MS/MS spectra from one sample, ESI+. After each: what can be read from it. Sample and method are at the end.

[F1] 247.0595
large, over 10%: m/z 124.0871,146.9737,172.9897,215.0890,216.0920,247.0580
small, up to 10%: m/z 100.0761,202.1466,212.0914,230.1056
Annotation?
Small ions: 124.0871 C6H10N3+, 100.0761 C5H10NO+. Formula: undetermined. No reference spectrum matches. tR 38 s.

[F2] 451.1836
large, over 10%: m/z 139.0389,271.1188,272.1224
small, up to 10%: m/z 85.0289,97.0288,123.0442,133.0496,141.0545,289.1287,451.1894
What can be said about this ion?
Small ions: 123.0442 C7H7O2+, 97.0288 C5H5O2+, 85.0289 C4H5O2+. Formula: undetermined. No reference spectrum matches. tR 38 s.

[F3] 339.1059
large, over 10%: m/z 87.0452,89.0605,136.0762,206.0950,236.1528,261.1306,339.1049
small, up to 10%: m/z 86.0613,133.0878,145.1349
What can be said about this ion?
The ion is C14H20NaO8+. This scan alone may not settle the call. tR 38 s.

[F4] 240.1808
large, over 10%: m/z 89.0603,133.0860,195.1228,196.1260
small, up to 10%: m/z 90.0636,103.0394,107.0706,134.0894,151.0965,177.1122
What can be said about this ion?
[M+NH4]+ of C10H22O5, probably 3,6,9,12-Tetraoxatetradecan-1-ol, CCOCCOCCOCCOCCO. tR 39 s.
Fragment ions: m/z 89.0603 C4H9O2+; m/z 103.0394 C4H7O3+; m/z 107.0706 C4H11O3+ (piece *OCCOCCO); m/z 151.0965 C6H15O4+ (piece *OCCOCCOCCO); m/z 195.1228 C8H19O5+ loss of C2H7N
Ranked candidates for C10H22O5 [M+NH4]+: 3,6,9,12-Tetraoxatetradecan-1-ol, CCOCCOCCOCCOCCO 0.73; not listed 0.27

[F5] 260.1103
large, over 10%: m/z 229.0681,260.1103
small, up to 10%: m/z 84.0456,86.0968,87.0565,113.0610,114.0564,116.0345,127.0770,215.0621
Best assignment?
Tentative composition C9H19NNaO6+. This ion alone may not settle the call. tR 39 s.

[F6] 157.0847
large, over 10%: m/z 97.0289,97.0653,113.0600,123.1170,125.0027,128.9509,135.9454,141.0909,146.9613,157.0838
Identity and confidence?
Small ions: 113.0600 C6H9O2+, 97.0653 C6H9O+, 97.0289 C5H5O2+. Formula: undetermined. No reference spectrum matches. tR 39 s.

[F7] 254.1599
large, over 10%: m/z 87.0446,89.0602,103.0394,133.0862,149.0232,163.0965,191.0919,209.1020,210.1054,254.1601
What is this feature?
Likely formula C10H20O6 ([M+NH4]+, ion C10H24NO6+). tR 40 s.
Fragment ions: m/z 87.0446 C4H7O2+; m/z 89.0602 C4H9O2+; m/z 103.0394 C4H7O3+; m/z 163.0965 C7H15O4+ loss of C3H9NO2; m/z 191.0919 C8H15O5+ loss of C2H9NO; m/z 209.1020 C8H17O6+ loss of C2H7N; m/z 254.1601 precursor

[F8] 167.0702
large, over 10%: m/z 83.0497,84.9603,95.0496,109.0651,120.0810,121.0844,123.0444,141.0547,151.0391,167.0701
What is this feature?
Small ions: 123.0444 C7H7O2+, 109.0651 C7H9O+, 95.0496 C6H7O+, 83.0497 C5H7O+. Formula: undetermined. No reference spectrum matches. tR 40 s.

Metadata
Listed for the study as a whole: Homo sapiens, environmental samples
Instrument: Orbitrap (Q-Exactive)
Preparation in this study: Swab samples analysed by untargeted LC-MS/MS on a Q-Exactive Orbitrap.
Study design: Runs are organised into five groups on two plates, with blanks and QC runs.
Material: swab
